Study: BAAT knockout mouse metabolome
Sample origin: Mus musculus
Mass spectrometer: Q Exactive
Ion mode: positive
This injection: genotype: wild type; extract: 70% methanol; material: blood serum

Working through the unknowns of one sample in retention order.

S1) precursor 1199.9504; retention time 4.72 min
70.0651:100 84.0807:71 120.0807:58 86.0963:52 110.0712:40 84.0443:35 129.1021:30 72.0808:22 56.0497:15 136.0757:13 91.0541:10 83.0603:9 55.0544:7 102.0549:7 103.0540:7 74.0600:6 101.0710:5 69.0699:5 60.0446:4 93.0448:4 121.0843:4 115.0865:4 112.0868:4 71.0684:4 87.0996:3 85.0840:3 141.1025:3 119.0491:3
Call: Small ions: 136.0757 C8H10NO+, 129.1021 C6H13N2O+, 120.0807 C8H10N+, 110.0712 C5H8N3+, 103.0540 C8H7+, 102.0549 C4H8NO2+, 91.0541 C7H7+, 86.0963 C5H12N+, 84.0807 C5H10N+, 84.0443 C4H6NO+, 83.0603 C4H7N2+, 74.0600 C3H8NO+, 72.0808 C4H10N+, 70.0651 C4H8N+, 56.0497 C3H6N+, 55.0544 C4H7+.

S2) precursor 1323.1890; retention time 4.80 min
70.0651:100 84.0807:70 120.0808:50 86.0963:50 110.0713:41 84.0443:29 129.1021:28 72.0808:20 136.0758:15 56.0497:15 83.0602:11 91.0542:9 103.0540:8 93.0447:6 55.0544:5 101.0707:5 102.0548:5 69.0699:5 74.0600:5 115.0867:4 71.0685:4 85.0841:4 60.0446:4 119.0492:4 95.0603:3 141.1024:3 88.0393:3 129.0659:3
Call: Small ions: 136.0758 C8H10NO+, 129.1021 C6H13N2O+, 120.0808 C8H10N+, 110.0713 C5H8N3+, 103.0540 C8H7+, 102.0548 C4H8NO2+, 101.0707 C4H9N2O+, 93.0447 C5H5N2+, 91.0542 C7H7+, 86.0963 C5H12N+, 84.0807 C5H10N+, 84.0443 C4H6NO+, 83.0602 C4H7N2+, 72.0808 C4H10N+, 70.0651 C4H8N+, 56.0497 C3H6N+, 55.0544 C4H7+.

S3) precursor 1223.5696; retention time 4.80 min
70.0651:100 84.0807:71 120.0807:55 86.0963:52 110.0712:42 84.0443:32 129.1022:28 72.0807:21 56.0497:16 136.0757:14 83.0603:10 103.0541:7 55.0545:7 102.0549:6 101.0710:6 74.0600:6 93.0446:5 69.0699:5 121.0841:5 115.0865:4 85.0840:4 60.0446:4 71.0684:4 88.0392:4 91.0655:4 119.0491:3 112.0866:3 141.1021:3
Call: Small ions: 136.0757 C8H10NO+, 129.1022 C6H13N2O+, 120.0807 C8H10N+, 110.0712 C5H8N3+, 103.0541 C8H7+, 102.0549 C4H8NO2+, 101.0710 C4H9N2O+, 93.0446 C5H5N2+, 86.0963 C5H12N+, 84.0807 C5H10N+, 84.0443 C4H6NO+, 83.0603 C4H7N2+, 74.0600 C3H8NO+, 72.0807 C4H10N+, 70.0651 C4H8N+, 69.0699 C5H9+, 56.0497 C3H6N+, 55.0545 C4H7+.

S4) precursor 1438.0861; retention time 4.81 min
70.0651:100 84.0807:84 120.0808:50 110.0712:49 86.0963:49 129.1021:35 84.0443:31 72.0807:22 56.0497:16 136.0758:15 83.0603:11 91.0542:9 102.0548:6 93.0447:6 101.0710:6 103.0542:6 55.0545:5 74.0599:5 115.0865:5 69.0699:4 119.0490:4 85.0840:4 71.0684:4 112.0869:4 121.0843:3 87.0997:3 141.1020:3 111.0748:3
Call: Small ions: 136.0758 C8H10NO+, 129.1021 C6H13N2O+, 120.0808 C8H10N+, 110.0712 C5H8N3+, 103.0542 C8H7+, 102.0548 C4H8NO2+, 101.0710 C4H9N2O+, 93.0447 C5H5N2+, 91.0542 C7H7+, 86.0963 C5H12N+, 84.0807 C5H10N+, 84.0443 C4H6NO+, 83.0603 C4H7N2+, 74.0599 C3H8NO+, 72.0807 C4H10N+, 70.0651 C4H8N+, 56.0497 C3H6N+, 55.0545 C4H7+.

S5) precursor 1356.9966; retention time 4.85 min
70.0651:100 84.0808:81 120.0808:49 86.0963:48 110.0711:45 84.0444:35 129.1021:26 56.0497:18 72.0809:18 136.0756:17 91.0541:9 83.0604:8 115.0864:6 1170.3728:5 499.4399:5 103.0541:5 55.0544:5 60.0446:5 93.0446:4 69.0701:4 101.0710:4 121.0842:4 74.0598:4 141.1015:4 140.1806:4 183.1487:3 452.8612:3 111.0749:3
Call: Small ions: 136.0756 C8H10NO+, 129.1021 C6H13N2O+, 120.0808 C8H10N+, 115.0864 C5H11N2O+, 110.0711 C5H8N3+, 91.0541 C7H7+, 86.0963 C5H12N+, 84.0808 C5H10N+, 84.0444 C4H6NO+, 83.0604 C4H7N2+, 72.0809 C4H10N+, 70.0651 C4H8N+, 56.0497 C3H6N+.

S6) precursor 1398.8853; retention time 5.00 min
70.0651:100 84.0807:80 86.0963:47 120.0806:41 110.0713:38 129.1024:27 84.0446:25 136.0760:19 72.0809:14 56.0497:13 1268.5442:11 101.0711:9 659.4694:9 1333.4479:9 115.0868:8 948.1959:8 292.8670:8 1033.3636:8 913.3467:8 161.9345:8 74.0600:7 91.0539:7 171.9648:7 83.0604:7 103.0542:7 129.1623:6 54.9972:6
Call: Small ions: 136.0760 C8H10NO+, 129.1024 C6H13N2O+, 120.0806 C8H10N+, 115.0868 C5H11N2O+, 110.0713 C5H8N3+, 103.0542 C8H7+, 101.0711 C4H9N2O+, 91.0539 C7H7+, 86.0963 C5H12N+, 84.0807 C5H10N+, 84.0446 C4H6NO+, 83.0604 C4H7N2+, 74.0600 C3H8NO+, 72.0809 C4H10N+, 70.0651 C4H8N+, 56.0497 C3H6N+.

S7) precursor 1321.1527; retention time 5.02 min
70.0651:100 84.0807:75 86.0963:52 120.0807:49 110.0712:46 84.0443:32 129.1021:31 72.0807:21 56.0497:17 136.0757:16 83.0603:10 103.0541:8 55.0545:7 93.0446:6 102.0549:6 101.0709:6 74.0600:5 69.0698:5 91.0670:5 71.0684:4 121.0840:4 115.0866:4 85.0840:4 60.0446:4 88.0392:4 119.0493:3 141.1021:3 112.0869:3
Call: Small ions: 136.0757 C8H10NO+, 129.1021 C6H13N2O+, 120.0807 C8H10N+, 110.0712 C5H8N3+, 103.0541 C8H7+, 102.0549 C4H8NO2+, 101.0709 C4H9N2O+, 93.0446 C5H5N2+, 86.0963 C5H12N+, 84.0807 C5H10N+, 84.0443 C4H6NO+, 83.0603 C4H7N2+, 74.0600 C3H8NO+, 72.0807 C4H10N+, 70.0651 C4H8N+, 69.0698 C5H9+, 56.0497 C3H6N+, 55.0545 C4H7+.

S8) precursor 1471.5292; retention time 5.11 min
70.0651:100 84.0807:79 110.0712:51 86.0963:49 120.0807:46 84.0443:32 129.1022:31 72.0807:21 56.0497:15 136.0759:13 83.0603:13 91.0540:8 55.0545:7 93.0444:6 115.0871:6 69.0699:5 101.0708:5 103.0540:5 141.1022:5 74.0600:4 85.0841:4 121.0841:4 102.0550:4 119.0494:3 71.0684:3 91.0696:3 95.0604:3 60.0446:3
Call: Small ions: 136.0759 C8H10NO+, 129.1022 C6H13N2O+, 120.0807 C8H10N+, 115.0871 C5H11N2O+, 110.0712 C5H8N3+, 93.0444 C5H5N2+, 91.0540 C7H7+, 86.0963 C5H12N+, 84.0807 C5H10N+, 84.0443 C4H6NO+, 83.0603 C4H7N2+, 72.0807 C4H10N+, 70.0651 C4H8N+, 69.0699 C5H9+, 56.0497 C3H6N+, 55.0545 C4H7+.

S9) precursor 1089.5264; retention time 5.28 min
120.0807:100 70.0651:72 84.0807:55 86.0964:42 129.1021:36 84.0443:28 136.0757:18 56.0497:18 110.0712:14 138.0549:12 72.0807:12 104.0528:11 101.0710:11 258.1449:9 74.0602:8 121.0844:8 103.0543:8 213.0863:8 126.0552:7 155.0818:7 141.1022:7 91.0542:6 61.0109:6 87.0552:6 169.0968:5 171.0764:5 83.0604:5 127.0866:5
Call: Small ions: 171.0764 C7H11N2O3+, 169.0968 C8H13N2O2+, 155.0818 C7H11N2O2+, 141.1022 C7H13N2O+, 138.0549 C7H8NO2+, 136.0757 C8H10NO+, 129.1021 C6H13N2O+, 126.0552 C6H8NO2+, 120.0807 C8H10N+, 110.0712 C5H8N3+, 103.0543 C8H7+, 101.0710 C4H9N2O+, 91.0542 C7H7+, 87.0552 C3H7N2O+, 86.0964 C5H12N+, 84.0807 C5H10N+, 84.0443 C4H6NO+, 74.0602 C3H8NO+, 72.0807 C4H10N+, 70.0651 C4H8N+, 56.0497 C3H6N+.

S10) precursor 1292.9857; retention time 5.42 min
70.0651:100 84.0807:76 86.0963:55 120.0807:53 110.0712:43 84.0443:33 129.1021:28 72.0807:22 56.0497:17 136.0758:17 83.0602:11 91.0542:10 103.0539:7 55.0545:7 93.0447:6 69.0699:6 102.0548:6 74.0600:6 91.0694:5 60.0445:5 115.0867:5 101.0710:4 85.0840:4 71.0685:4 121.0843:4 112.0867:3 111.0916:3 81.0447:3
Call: Small ions: 136.0758 C8H10NO+, 129.1021 C6H13N2O+, 120.0807 C8H10N+, 110.0712 C5H8N3+, 103.0539 C8H7+, 102.0548 C4H8NO2+, 93.0447 C5H5N2+, 91.0542 C7H7+, 86.0963 C5H12N+, 84.0807 C5H10N+, 84.0443 C4H6NO+, 83.0602 C4H7N2+, 74.0600 C3H8NO+, 72.0807 C4H10N+, 70.0651 C4H8N+, 69.0699 C5H9+, 56.0497 C3H6N+, 55.0545 C4H7+.

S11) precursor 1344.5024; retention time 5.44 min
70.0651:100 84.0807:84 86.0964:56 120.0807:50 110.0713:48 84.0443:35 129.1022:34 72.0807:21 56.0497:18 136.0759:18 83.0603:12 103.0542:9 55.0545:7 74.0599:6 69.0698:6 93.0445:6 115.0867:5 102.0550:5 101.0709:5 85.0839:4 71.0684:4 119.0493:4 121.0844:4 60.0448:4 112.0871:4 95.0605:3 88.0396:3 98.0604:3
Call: Small ions: 136.0759 C8H10NO+, 129.1022 C6H13N2O+, 120.0807 C8H10N+, 115.0867 C5H11N2O+, 110.0713 C5H8N3+, 103.0542 C8H7+, 93.0445 C5H5N2+, 86.0964 C5H12N+, 84.0807 C5H10N+, 84.0443 C4H6NO+, 83.0603 C4H7N2+, 74.0599 C3H8NO+, 72.0807 C4H10N+, 70.0651 C4H8N+, 69.0698 C5H9+, 56.0497 C3H6N+, 55.0545 C4H7+.

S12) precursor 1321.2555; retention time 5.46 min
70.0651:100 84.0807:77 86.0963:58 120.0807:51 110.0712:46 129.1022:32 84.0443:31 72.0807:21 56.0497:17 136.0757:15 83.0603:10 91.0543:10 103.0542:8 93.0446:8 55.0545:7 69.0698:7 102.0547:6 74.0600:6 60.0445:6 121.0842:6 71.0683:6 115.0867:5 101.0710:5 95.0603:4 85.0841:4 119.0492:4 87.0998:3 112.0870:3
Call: Small ions: 136.0757 C8H10NO+, 129.1022 C6H13N2O+, 120.0807 C8H10N+, 110.0712 C5H8N3+, 103.0542 C8H7+, 102.0547 C4H8NO2+, 93.0446 C5H5N2+, 91.0543 C7H7+, 86.0963 C5H12N+, 84.0807 C5H10N+, 84.0443 C4H6NO+, 83.0603 C4H7N2+, 74.0600 C3H8NO+, 72.0807 C4H10N+, 70.0651 C4H8N+, 69.0698 C5H9+, 60.0445 C2H6NO+, 56.0497 C3H6N+, 55.0545 C4H7+.

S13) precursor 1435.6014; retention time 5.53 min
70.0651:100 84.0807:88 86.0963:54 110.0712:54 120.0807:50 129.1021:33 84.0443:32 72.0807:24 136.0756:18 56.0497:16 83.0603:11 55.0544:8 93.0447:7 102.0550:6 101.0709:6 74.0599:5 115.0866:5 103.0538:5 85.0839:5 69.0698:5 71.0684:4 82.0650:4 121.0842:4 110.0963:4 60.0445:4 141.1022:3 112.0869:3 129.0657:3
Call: [M+H]+ of C65H90N14O19S2; a weak lead is Dota-tate, CC(O)C(NC(=O)C1CSSCC(NC(=O)C(Cc2ccccc2)NC(=O)CN2CCN(CC(=O)O)CCN(CC(=O)O)CCN(CC(=O)O)CC2)C(=O)NC(Cc2ccc(O)cc2)C(=O)NC(Cc2c[nH]c3ccccc23)C(=O)NC(CCCCN)C(=O)NC(C(C)O)C(=O)N1)C(=O)O or something close to it. Confidence 0.51.
Candidates for C65H90N14O19S2 [M+H]+, with the chance of each: Dota-tate, CC(O)C(NC(=O)C1CSSCC(NC(=O)C(Cc2ccccc2)NC(=O)CN2CCN(CC(=O)O)CCN(CC(=O)O)CCN(CC(=O)O)CC2)C(=O)NC(Cc2ccc(O)cc2)C(=O)NC(Cc2c[nH]c3ccccc23)C(=O)NC(CCCCN)C(=O)NC(C(C)O)C(=O)N1)C(=O)O: 0.27; none of these: 0.73
Assigned peaks: 136.0756: C8H10NO+; 129.1021: C6H13N2O+; 120.0807: C8H10N+; 115.0866: C5H11N2O+; 110.0712: C5H8N3+; 103.0538: C8H7+; 102.0550: C4H8NO2+; 101.0709: C4H9N2O+; 93.0447: C5H5N2+; 86.0963: C5H12N+; 84.0807: C5H10N+; 84.0443: C4H6NO+; 83.0603: C4H7N2+; 82.0650: C5H8N+; 74.0599: C3H8NO+; 72.0807: C4H10N+; 70.0651: C4H8N+; 69.0698: C5H9+; 56.0497: C3H6N+; 55.0544: C4H7+

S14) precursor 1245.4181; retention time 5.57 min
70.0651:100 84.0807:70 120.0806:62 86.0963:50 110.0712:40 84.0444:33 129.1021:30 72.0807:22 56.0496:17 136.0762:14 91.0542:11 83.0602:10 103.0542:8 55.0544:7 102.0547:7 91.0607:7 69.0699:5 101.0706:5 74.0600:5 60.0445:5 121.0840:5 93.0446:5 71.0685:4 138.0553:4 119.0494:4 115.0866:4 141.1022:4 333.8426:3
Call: Small ions: 136.0762 C8H10NO+, 129.1021 C6H13N2O+, 120.0806 C8H10N+, 110.0712 C5H8N3+, 103.0542 C8H7+, 102.0547 C4H8NO2+, 101.0706 C4H9N2O+, 91.0542 C7H7+, 86.0963 C5H12N+, 84.0807 C5H10N+, 84.0444 C4H6NO+, 83.0602 C4H7N2+, 74.0600 C3H8NO+, 72.0807 C4H10N+, 70.0651 C4H8N+, 69.0699 C5H9+, 56.0496 C3H6N+, 55.0544 C4H7+.

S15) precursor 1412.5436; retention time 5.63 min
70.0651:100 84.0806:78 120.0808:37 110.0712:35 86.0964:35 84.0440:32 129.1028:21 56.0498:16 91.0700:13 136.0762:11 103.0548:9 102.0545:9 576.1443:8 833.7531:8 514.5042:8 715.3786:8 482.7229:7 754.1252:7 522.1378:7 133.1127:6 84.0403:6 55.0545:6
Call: Small ions: 120.0808 C8H10N+, 110.0712 C5H8N3+, 102.0545 C4H8NO2+, 86.0964 C5H12N+, 84.0806 C5H10N+, 84.0440 C4H6NO+, 70.0651 C4H8N+, 56.0498 C3H6N+, 55.0545 C4H7+.

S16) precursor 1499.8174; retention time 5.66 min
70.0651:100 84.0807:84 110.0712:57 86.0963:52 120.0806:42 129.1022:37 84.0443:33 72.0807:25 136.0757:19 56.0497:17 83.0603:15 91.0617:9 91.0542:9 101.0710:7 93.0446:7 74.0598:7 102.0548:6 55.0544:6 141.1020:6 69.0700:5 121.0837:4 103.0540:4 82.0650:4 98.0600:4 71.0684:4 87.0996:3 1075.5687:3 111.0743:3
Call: Small ions: 141.1020 C7H13N2O+, 136.0757 C8H10NO+, 129.1022 C6H13N2O+, 120.0806 C8H10N+, 110.0712 C5H8N3+, 102.0548 C4H8NO2+, 101.0710 C4H9N2O+, 93.0446 C5H5N2+, 91.0542 C7H7+, 86.0963 C5H12N+, 84.0807 C5H10N+, 84.0443 C4H6NO+, 83.0603 C4H7N2+, 74.0598 C3H8NO+, 72.0807 C4H10N+, 70.0651 C4H8N+, 69.0700 C5H9+, 56.0497 C3H6N+, 55.0544 C4H7+.

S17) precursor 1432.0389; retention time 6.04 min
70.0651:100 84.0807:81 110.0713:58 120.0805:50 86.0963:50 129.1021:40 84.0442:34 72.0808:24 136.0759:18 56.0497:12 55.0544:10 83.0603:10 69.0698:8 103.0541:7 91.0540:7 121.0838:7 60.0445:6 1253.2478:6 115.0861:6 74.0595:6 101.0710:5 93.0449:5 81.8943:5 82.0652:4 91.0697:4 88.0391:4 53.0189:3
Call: Small ions: 136.0759 C8H10NO+, 129.1021 C6H13N2O+, 120.0805 C8H10N+, 115.0861 C5H11N2O+, 110.0713 C5H8N3+, 103.0541 C8H7+, 101.0710 C4H9N2O+, 93.0449 C5H5N2+, 91.0540 C7H7+, 86.0963 C5H12N+, 84.0807 C5H10N+, 84.0442 C4H6NO+, 83.0603 C4H7N2+, 74.0595 C3H8NO+, 72.0808 C4H10N+, 70.0651 C4H8N+, 69.0698 C5H9+, 60.0445 C2H6NO+, 56.0497 C3H6N+, 55.0544 C4H7+.

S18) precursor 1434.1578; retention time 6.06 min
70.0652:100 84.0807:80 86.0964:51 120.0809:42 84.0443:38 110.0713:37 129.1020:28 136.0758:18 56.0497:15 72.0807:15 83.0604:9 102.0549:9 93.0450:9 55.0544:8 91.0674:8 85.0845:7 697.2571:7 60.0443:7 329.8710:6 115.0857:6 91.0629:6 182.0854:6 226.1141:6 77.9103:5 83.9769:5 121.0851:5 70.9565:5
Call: Small ions: 136.0758 C8H10NO+, 129.1020 C6H13N2O+, 120.0809 C8H10N+, 110.0713 C5H8N3+, 102.0549 C4H8NO2+, 93.0450 C5H5N2+, 86.0964 C5H12N+, 84.0807 C5H10N+, 84.0443 C4H6NO+, 83.0604 C4H7N2+, 72.0807 C4H10N+, 70.0652 C4H8N+, 60.0443 C2H6NO+, 56.0497 C3H6N+, 55.0544 C4H7+.

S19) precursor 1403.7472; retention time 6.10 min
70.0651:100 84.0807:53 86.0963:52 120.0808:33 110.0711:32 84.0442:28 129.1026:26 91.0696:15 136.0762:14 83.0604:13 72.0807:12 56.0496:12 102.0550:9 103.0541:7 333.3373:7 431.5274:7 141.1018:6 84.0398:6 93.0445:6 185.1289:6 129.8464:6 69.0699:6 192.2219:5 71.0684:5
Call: Small ions: 141.1018 C7H13N2O+, 136.0762 C8H10NO+, 129.1026 C6H13N2O+, 120.0808 C8H10N+, 110.0711 C5H8N3+, 103.0541 C8H7+, 102.0550 C4H8NO2+, 93.0445 C5H5N2+, 86.0963 C5H12N+, 84.0807 C5H10N+, 84.0442 C4H6NO+, 83.0604 C4H7N2+, 72.0807 C4H10N+, 70.0651 C4H8N+, 69.0699 C5H9+, 56.0496 C3H6N+.
